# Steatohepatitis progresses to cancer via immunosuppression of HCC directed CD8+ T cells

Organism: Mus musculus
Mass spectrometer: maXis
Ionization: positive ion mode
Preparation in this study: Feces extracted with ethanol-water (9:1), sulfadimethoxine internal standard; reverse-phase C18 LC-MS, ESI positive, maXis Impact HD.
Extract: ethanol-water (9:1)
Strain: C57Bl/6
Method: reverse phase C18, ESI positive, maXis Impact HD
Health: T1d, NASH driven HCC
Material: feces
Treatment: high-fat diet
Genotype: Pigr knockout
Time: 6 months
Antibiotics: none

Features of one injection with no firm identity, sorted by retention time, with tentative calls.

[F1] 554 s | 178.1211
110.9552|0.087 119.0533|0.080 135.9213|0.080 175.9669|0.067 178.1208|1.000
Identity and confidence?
The ion is C11H16NO+. A better scan would help confirm this.

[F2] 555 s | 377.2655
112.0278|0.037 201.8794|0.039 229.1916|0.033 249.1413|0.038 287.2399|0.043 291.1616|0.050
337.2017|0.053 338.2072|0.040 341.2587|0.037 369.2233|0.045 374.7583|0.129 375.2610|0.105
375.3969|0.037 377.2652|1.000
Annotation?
Ion formula probably C21H38NaO4+. A better scan would help confirm this.

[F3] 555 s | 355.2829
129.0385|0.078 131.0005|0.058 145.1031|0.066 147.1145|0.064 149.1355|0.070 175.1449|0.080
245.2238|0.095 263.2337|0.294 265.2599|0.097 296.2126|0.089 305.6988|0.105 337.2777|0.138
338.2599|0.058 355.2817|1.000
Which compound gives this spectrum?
Ion formula probably C21H39O4+.

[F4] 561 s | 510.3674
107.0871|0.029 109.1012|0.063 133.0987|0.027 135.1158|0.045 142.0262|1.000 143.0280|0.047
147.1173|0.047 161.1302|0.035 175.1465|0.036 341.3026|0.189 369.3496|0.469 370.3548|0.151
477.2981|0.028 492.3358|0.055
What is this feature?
[M+H]+ of C29H52NO4P; probably CC(C)CCCC(C)C1CCC2C3CC=C4CC(OP(=O)(O)OCCN)CCC4(C)C3CCC12C or a near isomer. Class: Steroids and steroid derivatives. (p = 0.74).
Chance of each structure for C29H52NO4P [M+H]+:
0.34 CC(C)CCCC(C)C1CCC2C3CC=C4CC(OP(=O)(O)OCCN)CCC4(C)C3CCC12C
0.66 other
Peak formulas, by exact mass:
m/z 109.1012 C8H13+
m/z 135.1158 C10H15+
m/z 142.0262 C2H9NO4P+
m/z 147.1173 C11H15+
m/z 369.3496 C27H45+

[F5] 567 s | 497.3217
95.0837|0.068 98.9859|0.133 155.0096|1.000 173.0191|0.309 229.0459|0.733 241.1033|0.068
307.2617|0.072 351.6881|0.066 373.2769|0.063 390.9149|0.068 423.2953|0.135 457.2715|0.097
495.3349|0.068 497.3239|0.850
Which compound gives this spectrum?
A weak lead: LPG O-18:1, C24H49O8P, [M+H]+. (p = 0.58).
Peak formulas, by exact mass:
m/z 155.0096 C3H8O5P+
m/z 173.0191 C3H10O6P+
m/z 229.0459 C6H14O7P+
m/z 497.3239 C24H50O8P+ (precursor)

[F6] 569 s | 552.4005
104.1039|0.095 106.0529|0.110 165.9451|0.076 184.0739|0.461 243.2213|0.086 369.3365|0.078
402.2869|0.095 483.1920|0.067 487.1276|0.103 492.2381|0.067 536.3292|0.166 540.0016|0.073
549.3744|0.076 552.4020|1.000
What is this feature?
Ion formula probably C28H59NO7P+.

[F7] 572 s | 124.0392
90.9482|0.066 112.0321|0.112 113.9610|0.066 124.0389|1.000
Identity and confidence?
Ion formula probably C6H6NO2+. A better scan would help confirm this.

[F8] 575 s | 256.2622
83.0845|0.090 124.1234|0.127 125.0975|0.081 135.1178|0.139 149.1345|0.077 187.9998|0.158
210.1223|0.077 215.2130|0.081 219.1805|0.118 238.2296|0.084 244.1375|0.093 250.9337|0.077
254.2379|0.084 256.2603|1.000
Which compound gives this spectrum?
Ion formula probably C16H34NO+.

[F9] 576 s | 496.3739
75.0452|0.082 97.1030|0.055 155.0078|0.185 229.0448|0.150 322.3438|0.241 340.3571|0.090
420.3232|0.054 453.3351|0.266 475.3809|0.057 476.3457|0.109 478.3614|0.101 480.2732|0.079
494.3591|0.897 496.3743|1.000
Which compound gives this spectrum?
The ion is C25H55NO6P+.

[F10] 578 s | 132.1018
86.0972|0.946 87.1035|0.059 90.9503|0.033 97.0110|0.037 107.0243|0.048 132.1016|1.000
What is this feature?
[M+H]+ of C6H13NO2; a weak lead is Leucine, CC(C)CC(N)C(=O)O or something close to it. Class: Carboxylic acids and derivatives. (p = 0.63).
Chance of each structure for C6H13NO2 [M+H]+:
0.63 Leucine, CC(C)CC(N)C(=O)O
0.06 Isoleucine, CCC(C)C(N)C(=O)O
0.31 other
Peak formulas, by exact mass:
m/z 86.0972 C5H12N+ (loss of CH2O2)
m/z 132.1016 C6H14NO2+ (precursor)

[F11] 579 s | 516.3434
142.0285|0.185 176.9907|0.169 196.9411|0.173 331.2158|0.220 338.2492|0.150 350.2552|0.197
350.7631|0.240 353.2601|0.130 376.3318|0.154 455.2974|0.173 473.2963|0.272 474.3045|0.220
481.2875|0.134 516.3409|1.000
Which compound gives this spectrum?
Ion formula probably C25H52NNaO6P+. Another ion of the same compound would help confirm this.

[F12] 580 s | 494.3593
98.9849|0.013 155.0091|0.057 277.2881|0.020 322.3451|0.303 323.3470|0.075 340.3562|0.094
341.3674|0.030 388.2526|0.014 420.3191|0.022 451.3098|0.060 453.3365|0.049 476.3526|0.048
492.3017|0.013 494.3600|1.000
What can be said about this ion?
Likely the lipid LPE O-20:1 (C25H52NO6P, [M+H]+). (p = 0.89).
Peak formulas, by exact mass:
m/z 98.9849 H4O4P+
m/z 155.0091 C3H8O5P+
m/z 277.2881 C20H37+
m/z 322.3451 C22H44N+
m/z 340.3562 C22H46NO+
m/z 420.3191 C22H47NO4P+ (loss of C3H6O2)
m/z 453.3365 C23H50O6P+ (loss of C2H3N)
m/z 476.3526 C25H51NO5P+ (loss of H2O)
m/z 494.3600 C25H53NO6P+ (precursor)

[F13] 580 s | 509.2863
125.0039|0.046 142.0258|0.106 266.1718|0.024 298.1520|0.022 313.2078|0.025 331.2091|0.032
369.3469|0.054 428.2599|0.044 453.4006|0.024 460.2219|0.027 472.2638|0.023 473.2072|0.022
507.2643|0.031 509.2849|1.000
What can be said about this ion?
The ion is C29H42NaO6+. Another ion of the same compound would help confirm this.

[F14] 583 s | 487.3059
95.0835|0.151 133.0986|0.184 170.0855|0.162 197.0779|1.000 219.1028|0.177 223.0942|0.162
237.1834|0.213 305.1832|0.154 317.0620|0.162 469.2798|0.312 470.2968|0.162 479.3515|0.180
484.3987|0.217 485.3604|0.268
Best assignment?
The ion is C29H43O6+. A better scan would help confirm this. Much of the strong signal is not assigned to this ion.

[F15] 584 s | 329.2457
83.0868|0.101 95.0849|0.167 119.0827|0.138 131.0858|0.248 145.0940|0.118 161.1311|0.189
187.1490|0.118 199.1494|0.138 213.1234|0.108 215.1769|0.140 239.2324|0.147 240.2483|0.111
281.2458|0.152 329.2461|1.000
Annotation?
The ion is C22H33O2+.

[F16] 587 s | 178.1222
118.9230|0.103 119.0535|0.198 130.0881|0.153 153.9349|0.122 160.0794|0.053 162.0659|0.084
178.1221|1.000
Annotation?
Ion formula probably C11H16NO+. A better scan would help confirm this.

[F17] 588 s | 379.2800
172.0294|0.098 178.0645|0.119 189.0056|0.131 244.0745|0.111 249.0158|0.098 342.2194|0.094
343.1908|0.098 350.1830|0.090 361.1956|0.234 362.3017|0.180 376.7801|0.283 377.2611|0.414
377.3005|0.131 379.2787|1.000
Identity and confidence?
Ion formula probably C21H40NaO4+. A better scan would help confirm this. Much of the strong signal is not assigned to this ion.

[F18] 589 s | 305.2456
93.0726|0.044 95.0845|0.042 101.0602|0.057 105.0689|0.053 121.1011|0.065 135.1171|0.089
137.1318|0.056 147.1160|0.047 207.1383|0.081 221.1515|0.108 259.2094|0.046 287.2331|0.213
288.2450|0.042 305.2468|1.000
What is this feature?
The ion is C20H33O2+. (p = 1.00).
Peak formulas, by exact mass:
m/z 95.0845 C7H11+
m/z 101.0602 C5H9O2+
m/z 105.0689 C8H9+
m/z 121.1011 C9H13+
m/z 135.1171 C10H15+
m/z 137.1318 C10H17+
m/z 147.1160 C11H15+
m/z 207.1383 C13H19O2+ (loss of C7H14)
m/z 221.1515 C14H21O2+ (loss of C6H12)
m/z 305.2468 C20H33O2+ (precursor)

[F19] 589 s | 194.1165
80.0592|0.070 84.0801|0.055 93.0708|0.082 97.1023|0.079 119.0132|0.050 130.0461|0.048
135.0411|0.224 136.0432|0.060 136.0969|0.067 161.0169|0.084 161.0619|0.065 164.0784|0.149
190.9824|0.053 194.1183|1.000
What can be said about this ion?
The ion is C11H16NO2+. A better scan would help confirm this.

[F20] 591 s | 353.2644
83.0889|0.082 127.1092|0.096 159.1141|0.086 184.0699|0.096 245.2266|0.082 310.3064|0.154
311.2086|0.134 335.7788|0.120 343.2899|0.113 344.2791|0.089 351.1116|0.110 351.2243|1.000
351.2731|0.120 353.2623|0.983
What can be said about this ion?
Ion formula probably C19H38NaO4+. Another ion of the same compound would help confirm this. Much of the strong signal is not assigned to this ion.

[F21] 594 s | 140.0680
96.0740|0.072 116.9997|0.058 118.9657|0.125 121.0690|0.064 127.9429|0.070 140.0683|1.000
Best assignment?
Ion formula probably C5H11NNaO2+. Another ion of the same compound would help confirm this.

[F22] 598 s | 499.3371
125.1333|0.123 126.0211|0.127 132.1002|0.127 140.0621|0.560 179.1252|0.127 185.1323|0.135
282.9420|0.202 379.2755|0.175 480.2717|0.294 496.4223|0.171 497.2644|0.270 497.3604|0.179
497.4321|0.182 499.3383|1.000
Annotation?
Ion formula probably C24H52O8P+. A better scan would help confirm this.

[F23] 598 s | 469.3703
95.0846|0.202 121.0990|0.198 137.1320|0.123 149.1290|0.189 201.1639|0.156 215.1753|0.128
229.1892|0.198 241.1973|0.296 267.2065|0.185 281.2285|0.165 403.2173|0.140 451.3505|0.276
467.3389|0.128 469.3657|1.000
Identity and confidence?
Ion formula probably C31H49O3+. A better scan would help confirm this.

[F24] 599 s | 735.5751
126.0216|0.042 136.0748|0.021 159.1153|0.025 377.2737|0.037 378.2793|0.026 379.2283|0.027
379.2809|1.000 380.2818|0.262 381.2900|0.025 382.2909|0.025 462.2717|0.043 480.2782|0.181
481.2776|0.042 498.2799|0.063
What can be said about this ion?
Ion formula probably C42H80NaO8+. A better scan would help confirm this. (p = 0.78).
Peak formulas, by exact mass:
m/z 481.2776 C24H42NaO8+

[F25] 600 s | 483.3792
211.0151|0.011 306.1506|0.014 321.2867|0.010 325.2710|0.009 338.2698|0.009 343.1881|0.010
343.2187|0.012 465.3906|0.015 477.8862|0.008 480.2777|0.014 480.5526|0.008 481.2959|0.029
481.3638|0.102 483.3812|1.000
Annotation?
The ion is C30H52NaO3+. A better scan would help confirm this.

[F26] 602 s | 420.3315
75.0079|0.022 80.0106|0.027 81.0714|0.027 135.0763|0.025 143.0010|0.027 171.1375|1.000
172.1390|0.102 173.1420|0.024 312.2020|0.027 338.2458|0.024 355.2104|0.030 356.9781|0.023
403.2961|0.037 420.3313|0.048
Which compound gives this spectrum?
Tentatively Triethylene glycol bis(2-ethylhexanoate), CCCCC(CC)C(=O)OCCOCCOCCOC(=O)C(CC)CCCC (C22H42O6, [M+NH4]+). A better scan would help confirm this. (p = 0.55).
Chance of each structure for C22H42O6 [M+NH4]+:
0.55 Triethylene glycol bis(2-ethylhexanoate), CCCCC(CC)C(=O)OCCOCCOCCOC(=O)C(CC)CCCC
0.45 other
Peak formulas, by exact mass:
m/z 171.1375 C10H19O2+
m/z 420.3313 C22H46NO6+ (precursor)

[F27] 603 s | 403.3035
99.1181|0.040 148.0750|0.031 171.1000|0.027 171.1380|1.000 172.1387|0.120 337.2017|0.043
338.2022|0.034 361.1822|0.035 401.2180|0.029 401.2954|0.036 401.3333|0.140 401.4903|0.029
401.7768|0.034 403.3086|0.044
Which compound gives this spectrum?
[M+H]+ of C22H42O6; a weak lead is Triethylene glycol bis(2-ethylhexanoate), CCCCC(CC)C(=O)OCCOCCOCCOC(=O)C(CC)CCCC or something close to it. A better scan would help confirm this. (p = 0.59).
Chance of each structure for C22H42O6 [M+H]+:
0.45 Triethylene glycol bis(2-ethylhexanoate), CCCCC(CC)C(=O)OCCOCCOCCOC(=O)C(CC)CCCC
0.04 CCCCC(CC)C(=O)OC(C)OCCOC(C)OC(=O)C(CC)CCCC
0.03 CCCC(CCC)C(=O)OCCOCCOCCOC(=O)C(CCC)CCC (in silico)
0.48 other
Peak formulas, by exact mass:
m/z 171.1380 C10H19O2+
m/z 403.3086 C22H43O6+ (precursor)

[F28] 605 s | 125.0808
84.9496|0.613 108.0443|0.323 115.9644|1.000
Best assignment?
Ion formula probably C5H9N4+. A better scan would help confirm this.

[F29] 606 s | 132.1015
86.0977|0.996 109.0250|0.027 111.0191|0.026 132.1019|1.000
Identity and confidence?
Ion formula probably C6H14NO2+. A better scan would help confirm this.
